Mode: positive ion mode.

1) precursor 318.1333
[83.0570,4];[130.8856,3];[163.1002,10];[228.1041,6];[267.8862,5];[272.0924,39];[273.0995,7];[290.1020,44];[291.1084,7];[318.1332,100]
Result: Likely formula C17H19NO5 ([M+H]+, ion C17H20NO5+). RT 92 s.
Peak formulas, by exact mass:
  163.1002 = C10H13NO+•
  272.0924 = C15H14NO4+ (loss of C2H6O)
  273.0995 = C15H15NO4+•
  290.1020 = C15H16NO5+ (loss of C2H4)
  318.1332 = C17H20NO5+ (precursor)

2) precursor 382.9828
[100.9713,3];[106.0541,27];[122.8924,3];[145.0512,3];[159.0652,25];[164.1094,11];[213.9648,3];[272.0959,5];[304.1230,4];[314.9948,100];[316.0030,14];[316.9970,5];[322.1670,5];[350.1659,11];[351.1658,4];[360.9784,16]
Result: Reads as metal adduct ion. RT 135 s.

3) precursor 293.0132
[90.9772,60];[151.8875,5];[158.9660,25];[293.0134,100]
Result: Ion formula C9H10N4NaO2S2+; adduct and structure open. Another ion of the same compound would help confirm this. RT 137 s.

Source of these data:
Listed for the study as a whole: Homo sapiens, environmental samples
MS platform: Orbitrap (Q-Exactive)
Preparation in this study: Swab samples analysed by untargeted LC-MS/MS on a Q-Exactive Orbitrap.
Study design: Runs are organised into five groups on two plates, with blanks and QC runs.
